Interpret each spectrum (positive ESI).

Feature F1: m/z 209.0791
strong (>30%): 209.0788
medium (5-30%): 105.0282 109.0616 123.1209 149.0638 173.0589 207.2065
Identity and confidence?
Ion formula probably C11H13O4+. A better scan would help confirm this. Retention 139 s.

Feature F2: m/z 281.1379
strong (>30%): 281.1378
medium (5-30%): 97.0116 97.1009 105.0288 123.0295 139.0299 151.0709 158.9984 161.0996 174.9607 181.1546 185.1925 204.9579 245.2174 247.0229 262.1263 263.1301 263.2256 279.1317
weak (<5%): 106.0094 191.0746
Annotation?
Precursor loses H2O to 263.1301. Fragments with one fitting formula: 97.1009 C7H13+. Retention 139 s.

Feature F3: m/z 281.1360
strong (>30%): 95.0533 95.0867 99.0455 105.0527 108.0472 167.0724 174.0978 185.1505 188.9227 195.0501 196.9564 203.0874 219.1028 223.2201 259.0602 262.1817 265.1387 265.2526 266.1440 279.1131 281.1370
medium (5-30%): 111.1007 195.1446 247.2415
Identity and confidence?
Fragments with one fitting formula: 105.0527 C4H9O3+, 95.0867 C7H11+. Retention 140 s.

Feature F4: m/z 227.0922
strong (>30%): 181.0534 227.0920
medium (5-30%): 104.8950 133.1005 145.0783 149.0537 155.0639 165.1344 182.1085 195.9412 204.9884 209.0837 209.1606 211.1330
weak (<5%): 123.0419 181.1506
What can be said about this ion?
Ion formula probably C11H15O5+. A better scan would help confirm this. Retention 141 s.

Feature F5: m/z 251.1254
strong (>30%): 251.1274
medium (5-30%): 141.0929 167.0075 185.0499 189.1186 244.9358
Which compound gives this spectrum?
Ion formula probably C12H20NaO4+. This ion alone may not settle the call. Retention 143 s.

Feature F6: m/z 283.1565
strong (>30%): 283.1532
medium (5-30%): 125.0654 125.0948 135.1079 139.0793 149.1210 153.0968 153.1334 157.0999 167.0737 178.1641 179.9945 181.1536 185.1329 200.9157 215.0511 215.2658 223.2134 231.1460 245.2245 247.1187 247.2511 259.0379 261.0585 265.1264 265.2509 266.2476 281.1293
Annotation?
Not annotated. Retention 143 s.

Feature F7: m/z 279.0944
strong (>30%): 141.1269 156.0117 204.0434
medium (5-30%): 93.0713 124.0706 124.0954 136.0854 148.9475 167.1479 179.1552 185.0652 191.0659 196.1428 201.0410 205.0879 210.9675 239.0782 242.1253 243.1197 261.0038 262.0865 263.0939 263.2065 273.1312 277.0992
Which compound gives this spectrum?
Precursor loses HCl to 243.1197. Fragments with one fitting formula: 93.0713 C7H9+. Retention 143 s.

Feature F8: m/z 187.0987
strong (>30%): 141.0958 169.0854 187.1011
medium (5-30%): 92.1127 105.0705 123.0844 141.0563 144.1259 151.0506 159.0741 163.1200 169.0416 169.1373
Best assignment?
Precursor loses C2H6O to 141.0563, CH2O2 + H2O to 123.0844. Retention 144 s.

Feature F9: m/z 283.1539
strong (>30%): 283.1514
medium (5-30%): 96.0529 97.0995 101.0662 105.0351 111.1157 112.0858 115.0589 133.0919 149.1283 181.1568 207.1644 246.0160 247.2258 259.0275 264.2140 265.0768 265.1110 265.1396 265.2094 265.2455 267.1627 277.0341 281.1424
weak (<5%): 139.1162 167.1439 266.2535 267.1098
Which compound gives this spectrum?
Fragments with one fitting formula: 111.1157 C8H15+, 97.0995 C7H13+. Retention 144 s.

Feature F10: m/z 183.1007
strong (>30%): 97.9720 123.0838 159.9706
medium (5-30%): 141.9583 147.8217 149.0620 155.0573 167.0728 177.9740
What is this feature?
Ion formula probably C10H15O3+. A better scan would help confirm this. Much of the strong signal is not assigned to this ion. Retention 144 s.

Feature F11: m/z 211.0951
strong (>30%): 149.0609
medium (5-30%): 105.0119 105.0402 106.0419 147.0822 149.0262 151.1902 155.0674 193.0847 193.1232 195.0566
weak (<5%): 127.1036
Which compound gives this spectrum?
Precursor loses H2O to 193.0847. Formula candidates: C11H15O4+ 0.90; C6H16ClN4O2+ 0.09. The first would be C11H14O4 as [M+H]+. Under C11H15O4+: fragment formulas: 193.0847 C11H13O3+, 149.0609 C9H9O2+, 147.0822 C10H11O+. Retention 147 s.

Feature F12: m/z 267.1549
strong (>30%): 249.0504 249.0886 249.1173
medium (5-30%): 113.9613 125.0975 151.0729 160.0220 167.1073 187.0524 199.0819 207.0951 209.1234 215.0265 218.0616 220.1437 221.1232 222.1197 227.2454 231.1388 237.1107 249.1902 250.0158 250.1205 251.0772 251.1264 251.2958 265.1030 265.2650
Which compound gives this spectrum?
Ion formula probably C15H23O4+. A better scan would help confirm this. Much of the strong signal is not assigned to this ion. Retention 147 s.

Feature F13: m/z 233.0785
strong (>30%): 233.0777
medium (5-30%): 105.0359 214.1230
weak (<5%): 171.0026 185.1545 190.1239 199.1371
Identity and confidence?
Ion formula probably C11H14NaO4+. This ion alone may not settle the call. Retention 150 s.

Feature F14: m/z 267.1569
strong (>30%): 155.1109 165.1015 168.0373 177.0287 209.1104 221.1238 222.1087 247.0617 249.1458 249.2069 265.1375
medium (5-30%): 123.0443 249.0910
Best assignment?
Ion formula probably C15H23O4+. A better scan would help confirm this. Retention 151 s.

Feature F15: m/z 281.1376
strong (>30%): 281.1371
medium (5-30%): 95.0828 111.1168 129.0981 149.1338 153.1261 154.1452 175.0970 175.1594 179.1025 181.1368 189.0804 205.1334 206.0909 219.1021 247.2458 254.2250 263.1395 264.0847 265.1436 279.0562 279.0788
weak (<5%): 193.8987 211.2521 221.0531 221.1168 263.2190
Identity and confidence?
Precursor loses C2H4O2 to 221.1168. Fragments with one fitting formula: 149.1338 C11H17+, 111.1168 C8H15+. Retention 152 s.

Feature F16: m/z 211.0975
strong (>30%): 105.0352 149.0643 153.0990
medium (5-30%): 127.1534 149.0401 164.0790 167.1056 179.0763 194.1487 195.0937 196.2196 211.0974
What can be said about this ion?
The ion is C11H15O4+. A better scan would help confirm this. Much of the strong signal is not assigned to this ion. Retention 154 s.

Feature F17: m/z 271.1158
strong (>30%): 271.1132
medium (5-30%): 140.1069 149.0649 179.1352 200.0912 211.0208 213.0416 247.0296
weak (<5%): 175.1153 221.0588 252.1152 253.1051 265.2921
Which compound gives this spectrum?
The ion is C11H20NaO6+. This ion alone may not settle the call. Retention 155 s.

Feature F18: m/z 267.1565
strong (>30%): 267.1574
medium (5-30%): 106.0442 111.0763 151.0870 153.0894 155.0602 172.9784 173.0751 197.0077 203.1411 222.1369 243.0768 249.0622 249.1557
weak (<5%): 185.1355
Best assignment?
Ion formula probably C15H23O4+. A better scan would help confirm this. Retention 155 s.

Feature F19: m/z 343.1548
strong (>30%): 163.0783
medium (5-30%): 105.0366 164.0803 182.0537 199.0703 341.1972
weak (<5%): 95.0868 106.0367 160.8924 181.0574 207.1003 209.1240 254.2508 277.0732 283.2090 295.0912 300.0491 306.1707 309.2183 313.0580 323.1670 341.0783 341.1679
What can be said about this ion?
Ion formula probably C20H23O5+. A better scan would help confirm this. Much of the strong signal is not assigned to this ion. Retention 158 s.

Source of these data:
Source given for the study: environmental samples
Mass spectrometer: maXis
Study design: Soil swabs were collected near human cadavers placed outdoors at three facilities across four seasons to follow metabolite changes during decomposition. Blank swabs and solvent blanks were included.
Material: soil swab near human cadaver
Setting: temperate forest facility
Treatment: cadaver decomposition
Method: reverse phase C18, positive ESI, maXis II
Data set: Postmortem interval prediction using metabolomics - Soil samples during body decomposition
MassIVE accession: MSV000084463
